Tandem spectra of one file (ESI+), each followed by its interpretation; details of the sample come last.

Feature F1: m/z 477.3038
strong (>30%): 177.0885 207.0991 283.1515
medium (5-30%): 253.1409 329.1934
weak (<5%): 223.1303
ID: No confident match or formula. It comes off at 7.8 min.

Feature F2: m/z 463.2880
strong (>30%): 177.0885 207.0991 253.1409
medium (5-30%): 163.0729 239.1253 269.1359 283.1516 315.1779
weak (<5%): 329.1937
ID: Ion formula probably C19H39N6O7+. It comes off at 7.8 min.
Fragment ions: m/z 163.0729 C6H7N6+; m/z 177.0885 C7H9N6+; m/z 207.0991 C8H11N6O+; m/z 239.1253 C9H15N6O2+; m/z 269.1359 C9H21N2O7+ loss of C10H18N4; m/z 315.1779 C12H23N6O4+ loss of C7H16O3; m/z 329.1937 C13H25N6O4+ loss of C6H14O3

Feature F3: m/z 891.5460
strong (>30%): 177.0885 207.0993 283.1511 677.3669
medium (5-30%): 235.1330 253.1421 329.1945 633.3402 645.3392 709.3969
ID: Unassigned. It comes off at 7.8 min.

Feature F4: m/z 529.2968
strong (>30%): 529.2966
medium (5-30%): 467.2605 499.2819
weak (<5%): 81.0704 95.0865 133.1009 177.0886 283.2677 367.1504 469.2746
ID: By mass alone: 133.1009 C10H13+, 81.0704 C6H9+. It comes off at 7.8 min.

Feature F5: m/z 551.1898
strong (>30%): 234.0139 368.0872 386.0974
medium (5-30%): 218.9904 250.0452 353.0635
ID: C28H32NaO10+; most likely C28H32O10 as [M+Na]+. No structure assigned. It comes off at 7.9 min.
Fragment ions: m/z 234.0139 C9H7NaO6+•; m/z 250.0452 C10H11NaO6+•; m/z 353.0635 C17H14NaO7+ loss of C11H18O3; m/z 368.0872 C18H17NaO7+•; m/z 386.0974 C18H19NaO8+•

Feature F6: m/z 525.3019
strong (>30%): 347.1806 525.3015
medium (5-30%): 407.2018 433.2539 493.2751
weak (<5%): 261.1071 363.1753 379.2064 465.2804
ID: Mass differences fit CH4O to 493.2751, C2H4O2 to 465.2804. Candidate ion formulas, none certain: C35H41O4+, score 0.10. It comes off at 7.9 min.

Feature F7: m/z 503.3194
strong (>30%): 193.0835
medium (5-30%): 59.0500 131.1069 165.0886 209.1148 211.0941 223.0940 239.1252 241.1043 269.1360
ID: By mass alone: 131.1069 C7H15O2+. It comes off at 7.9 min.

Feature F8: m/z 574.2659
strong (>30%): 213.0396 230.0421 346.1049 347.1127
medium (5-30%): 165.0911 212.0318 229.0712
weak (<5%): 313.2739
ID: Ion formula probably C30H40NO10+. This ion alone may not settle the call. It comes off at 7.9 min.
Fragment ions: m/z 165.0911 C10H13O2+; m/z 212.0318 C9H8O6+•; m/z 213.0396 C9H9O6+; m/z 229.0712 C10H13O6+; m/z 230.0421 C9H10O7+•; m/z 346.1049 C18H18O7+•; m/z 347.1127 C18H19O7+

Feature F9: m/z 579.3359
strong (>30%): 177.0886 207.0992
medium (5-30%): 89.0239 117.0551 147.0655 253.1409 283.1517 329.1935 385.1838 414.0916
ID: By mass alone: 147.0655 C6H11O4+, 117.0551 C5H9O3+, 89.0239 C3H5O3+. It comes off at 7.9 min.

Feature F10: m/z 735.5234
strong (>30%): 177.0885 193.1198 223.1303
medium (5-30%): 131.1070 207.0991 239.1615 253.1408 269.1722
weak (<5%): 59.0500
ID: Ion formula probably C37H76NaO12+. This ion alone may not settle the call. It comes off at 7.9 min.
Fragment ions: m/z 59.0500 C3H7O+; m/z 131.1070 C7H15O2+; m/z 239.1615 C12H24NaO3+; m/z 269.1722 C13H26NaO4+

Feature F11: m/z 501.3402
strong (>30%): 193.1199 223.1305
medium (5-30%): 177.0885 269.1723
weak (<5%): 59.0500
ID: Candidate ion formulas, none certain: C25H50NaO8+, score 0.44. It comes off at 8.0 min.

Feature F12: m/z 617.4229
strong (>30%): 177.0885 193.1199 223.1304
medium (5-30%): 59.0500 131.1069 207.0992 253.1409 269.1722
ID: By mass alone: 131.1069 C7H15O2+. It comes off at 8.0 min.

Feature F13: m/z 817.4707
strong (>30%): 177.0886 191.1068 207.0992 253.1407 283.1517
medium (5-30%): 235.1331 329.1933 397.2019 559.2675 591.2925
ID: Ion formula probably C40H74KO14+. This ion alone may not settle the call. Some main peaks are unassigned, so the spectrum may be mixed. It comes off at 8.0 min.

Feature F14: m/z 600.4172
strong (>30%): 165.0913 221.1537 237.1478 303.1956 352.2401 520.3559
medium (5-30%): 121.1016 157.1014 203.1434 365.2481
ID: By mass alone: 157.1014 C12H13+, 121.1016 C9H13+. It comes off at 8.0 min.

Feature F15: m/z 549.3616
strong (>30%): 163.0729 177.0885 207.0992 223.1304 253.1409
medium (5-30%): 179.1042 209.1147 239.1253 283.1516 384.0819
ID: Candidate ion formulas, none certain: C26H54NaO10+, score 0.20. It comes off at 8.0 min.

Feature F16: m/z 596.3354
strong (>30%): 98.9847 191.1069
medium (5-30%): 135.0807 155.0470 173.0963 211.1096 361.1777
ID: C31H51NO8P+; most likely C31H47O8P as [M+NH4]+. No structure assigned. It comes off at 8.1 min.
Fragment ions: m/z 98.9847 H4O4P+; m/z 135.0807 C9H11O+; m/z 155.0470 C4H12O4P+; m/z 173.0963 C12H13O+; m/z 191.1069 C12H15O2+; m/z 211.1096 C8H20O4P+; m/z 361.1777 C17H30O6P+

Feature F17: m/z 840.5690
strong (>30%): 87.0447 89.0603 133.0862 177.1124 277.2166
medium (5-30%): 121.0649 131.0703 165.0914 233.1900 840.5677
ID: C42H82NO15+; most likely C42H78O15 as [M+NH4]+. No structure assigned. It comes off at 8.1 min.
Fragment ions: m/z 87.0447 C4H7O2+; m/z 89.0603 C4H9O2+; m/z 121.0649 C8H9O+; m/z 131.0703 C6H11O3+; m/z 133.0862 C6H13O3+; m/z 165.0914 C10H13O2+; m/z 177.1124 C8H17O4+; m/z 233.1900 C16H25O+; m/z 277.2166 C18H29O2+; m/z 840.5677 C42H82NO15+ (precursor)
Structure candidates for C42H78O15 [M+NH4]+, most likely first: Triton X-100.14, CC(C)(C)CC(C)(C)c1ccc(OCCOCCOCCOCCOCCOCCOCCOCCOCCOCCOCCOCCOCCOCCO)cc1: 0.30; CCCCCCCCc1ccc(OCCOCCOCCOCCOCCOCCOCCOCCOCCOCCOCCOCCOCCOCCO)cc1: 0.15; none of these: 0.55

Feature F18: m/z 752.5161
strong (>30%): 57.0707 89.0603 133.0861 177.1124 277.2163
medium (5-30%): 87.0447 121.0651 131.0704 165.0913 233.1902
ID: [M+NH4]+ of C38H70O13, probably CC(C)(C)CC(C)(C)c1ccc(OCCOCCOCCOCCOCCOCCOCCOCCOCCOCCOCCOCCO)cc1. Likely class: Benzene and substituted derivatives. It comes off at 8.1 min.
Fragment ions: m/z 57.0707 C4H9+ from *C(C)(C)C; m/z 87.0447 C4H7O2+; m/z 89.0603 C4H9O2+ from *CCOCCO; m/z 121.0651 C8H9O+; m/z 131.0704 C6H11O3+; m/z 133.0861 C6H13O3+ from *CCOCCOCCO; m/z 165.0913 C10H13O2+; m/z 177.1124 C8H17O4+ from *CCOCCOCCOCCO; m/z 233.1902 C16H25O+ from *CCOc1ccc(C(C)(C)CC(C)(C)C)cc1; m/z 277.2163 C18H29O2+ from *CCOCCOc1ccc(C(C)(C)CC(C)(C)C)cc1
Structure candidates for C38H70O13 [M+NH4]+, most likely first: CC(C)(C)CC(C)(C)c1ccc(OCCOCCOCCOCCOCCOCCOCCOCCOCCOCCOCCOCCO)cc1: 0.74; CCCCCCCCc1ccc(OCCOCCOCCOCCOCCOCCOCCOCCOCCOCCOCCOCCO)cc1: 0.04; none of these: 0.22

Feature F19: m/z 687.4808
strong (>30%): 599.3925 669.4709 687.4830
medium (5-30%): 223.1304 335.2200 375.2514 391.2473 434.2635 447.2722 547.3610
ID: Mass differences fit H2O to 669.4709. Candidate ion formulas, none certain: C39H68NaO8+, score 0.76. Top candidate: [M+Na]+ of C39H68O8. If C39H68NaO8+: peaks explained: 669.4709 C39H66NaO7+, 599.3925 C34H56NaO7+, 547.3610 C30H52NaO7+, 447.2722 C24H40NaO6+, 391.2473 C21H36NaO5+, 375.2514 C21H36NaO4+, 335.2200 C18H32NaO4+, 223.1304 C11H20NaO3+. It comes off at 8.1 min.

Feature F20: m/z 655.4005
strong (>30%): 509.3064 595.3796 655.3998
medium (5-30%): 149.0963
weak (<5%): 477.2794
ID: Mass differences fit C2H4O2 to 595.3796. By mass alone: 149.0963 C10H13O+. It comes off at 8.1 min.

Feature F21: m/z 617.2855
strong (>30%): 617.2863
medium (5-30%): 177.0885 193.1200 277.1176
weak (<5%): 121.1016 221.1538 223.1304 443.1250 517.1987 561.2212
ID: By mass alone: 121.1016 C9H13+. It comes off at 8.1 min.

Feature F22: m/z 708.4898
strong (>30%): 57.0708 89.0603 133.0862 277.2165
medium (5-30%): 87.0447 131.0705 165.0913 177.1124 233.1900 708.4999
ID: Tentatively Octoxynol-11, CC(C)(C)CC(C)(C)c1ccc(OCCOCCOCCOCCOCCOCCOCCOCCOCCOCCOCCO)cc1 (C36H66O12, [M+NH4]+). Likely class: Benzene and substituted derivatives. It comes off at 8.1 min.
Fragment ions: m/z 57.0708 C4H9+; m/z 87.0447 C4H7O2+; m/z 89.0603 C4H9O2+; m/z 131.0705 C6H11O3+; m/z 133.0862 C6H13O3+; m/z 165.0913 C10H13O2+; m/z 177.1124 C8H17O4+; m/z 233.1900 C16H25O+; m/z 277.2165 C18H29O2+
Structure candidates for C36H66O12 [M+NH4]+, most likely first: Octoxynol-11, CC(C)(C)CC(C)(C)c1ccc(OCCOCCOCCOCCOCCOCCOCCOCCOCCOCCOCCO)cc1: 0.64; CCCCCCCCc1ccc(OCCOCCOCCOCCOCCOCCOCCOCCOCCOCCOCCO)cc1: 0.03; none of these: 0.33

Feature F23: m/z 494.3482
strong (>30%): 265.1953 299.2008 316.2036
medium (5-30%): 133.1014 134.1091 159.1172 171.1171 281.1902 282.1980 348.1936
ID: By mass alone: 171.1171 C13H15+, 159.1172 C12H15+, 133.1014 C10H13+. It comes off at 8.1 min.

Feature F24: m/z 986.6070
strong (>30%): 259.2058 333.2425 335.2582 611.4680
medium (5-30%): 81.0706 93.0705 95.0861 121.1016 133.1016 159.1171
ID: By mass alone: 159.1171 C12H15+, 133.1016 C10H13+, 121.1016 C9H13+, 95.0861 C7H11+, 93.0705 C7H9+. It comes off at 8.1 min.

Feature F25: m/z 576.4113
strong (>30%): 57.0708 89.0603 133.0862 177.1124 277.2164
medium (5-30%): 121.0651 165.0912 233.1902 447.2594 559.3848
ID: Tentatively Anapoe-X-114, CC(C)(C)CC(C)(C)c1ccc(OCCOCCOCCOCCOCCOCCOCCOCCO)cc1 (C30H54O9, [M+NH4]+). It comes off at 8.2 min.
Fragment ions: m/z 57.0708 C4H9+; m/z 89.0603 C4H9O2+; m/z 121.0651 C8H9O+; m/z 133.0862 C6H13O3+; m/z 165.0912 C10H13O2+; m/z 177.1124 C8H17O4+; m/z 233.1902 C16H25O+; m/z 277.2164 C18H29O2+; m/z 447.2594 C22H39O9+ loss of C8H19N; m/z 559.3848 C30H55O9+ loss of NH3
Structure candidates for C30H54O9 [M+NH4]+, most likely first: Anapoe-X-114, CC(C)(C)CC(C)(C)c1ccc(OCCOCCOCCOCCOCCOCCOCCOCCO)cc1: 0.54; CCCCCCCCc1ccc(OCCOCCOCCOCCOCCOCCOCCOCCO)cc1: 0.11; none of these: 0.35

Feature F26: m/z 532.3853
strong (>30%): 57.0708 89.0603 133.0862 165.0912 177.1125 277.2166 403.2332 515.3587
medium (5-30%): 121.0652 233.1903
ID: [M+NH4]+ of C28H50O8, probably CC(C)(C)CC(C)(C)c1ccc(OCCOCCOCCOCCOCCOCCOCCO)cc1. Likely class: Benzene and substituted derivatives. It comes off at 8.2 min.
Fragment ions: m/z 57.0708 C4H9+ from *C(C)(C)C; m/z 121.0652 C8H9O+; m/z 165.0912 C10H13O2+; m/z 233.1903 C16H25O+ from *CCOc1ccc(C(C)(C)CC(C)(C)C)cc1; m/z 277.2166 C18H29O2+ from *CCOCCOc1ccc(C(C)(C)CC(C)(C)C)cc1; m/z 403.2332 C20H35O8+ from *c1ccc(OCCOCCOCCOCCOCCOCCOCCO)cc1; m/z 515.3587 C28H51O8+ loss of NH3
Structure candidates for C28H50O8 [M+NH4]+, most likely first: CC(C)(C)CC(C)(C)c1ccc(OCCOCCOCCOCCOCCOCCOCCO)cc1: 0.79; none of these: 0.21

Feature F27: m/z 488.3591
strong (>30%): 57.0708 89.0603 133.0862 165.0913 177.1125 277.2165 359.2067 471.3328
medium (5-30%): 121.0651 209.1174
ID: [M+NH4]+ of C26H46O7, probably CC(C)(C)CC(C)(C)c1ccc(OCCOCCOCCOCCOCCOCCO)cc1. Likely class: Benzene and substituted derivatives. It comes off at 8.2 min.
Fragment ions: m/z 57.0708 C4H9+ from *C(C)(C)C; m/z 121.0651 C8H9O+; m/z 165.0913 C10H13O2+; m/z 209.1174 C12H17O3+; m/z 359.2067 C18H31O7+ from *c1ccc(OCCOCCOCCOCCOCCOCCO)cc1; m/z 471.3328 C26H47O7+ loss of NH3
Structure candidates for C26H46O7 [M+NH4]+, most likely first: CC(C)(C)CC(C)(C)c1ccc(OCCOCCOCCOCCOCCOCCO)cc1: 0.71; none of these: 0.29

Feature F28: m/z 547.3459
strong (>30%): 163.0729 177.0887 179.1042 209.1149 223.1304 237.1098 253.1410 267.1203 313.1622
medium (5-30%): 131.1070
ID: By mass alone: 131.1070 C7H15O2+. It comes off at 8.2 min.

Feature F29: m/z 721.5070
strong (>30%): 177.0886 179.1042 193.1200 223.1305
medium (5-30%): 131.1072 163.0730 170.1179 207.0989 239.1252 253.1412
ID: By mass alone: 170.1179 C9H16NO2+, 131.1072 C7H15O2+. It comes off at 8.3 min.

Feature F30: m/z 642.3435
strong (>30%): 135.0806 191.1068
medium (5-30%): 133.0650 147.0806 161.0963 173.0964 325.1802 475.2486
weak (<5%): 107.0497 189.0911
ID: [M+NH4]+ of C39H44O7, probably CC(C)(c1ccc(OCC(O)COc2ccc(C(C)(C)c3ccc(OCC4CO4)cc3)cc2)cc1)c1ccc(OCC2CO2)cc1. Likely class: Benzene and substituted derivatives. It comes off at 8.3 min.
Fragment ions: m/z 107.0497 C7H7O+; m/z 133.0650 C9H9O+; m/z 135.0806 C9H11O+; m/z 147.0806 C10H11O+; m/z 161.0963 C11H13O+; m/z 173.0964 C12H13O+; m/z 189.0911 C12H13O2+; m/z 191.1068 C12H15O2+ from *C(C)(C)c1ccc(OCC2CO2)cc1; m/z 325.1802 C21H25O3+; m/z 475.2486 C30H35O5+ loss of C9H13NO2
Structure candidates for C39H44O7 [M+NH4]+, most likely first: CC(C)(c1ccc(OCC(O)COc2ccc(C(C)(C)c3ccc(OCC4CO4)cc3)cc2)cc1)c1ccc(OCC2CO2)cc1: 0.70; none of these: 0.30

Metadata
Sample origin: Mentha x piperita
MS platform: Orbitrap Fusion
This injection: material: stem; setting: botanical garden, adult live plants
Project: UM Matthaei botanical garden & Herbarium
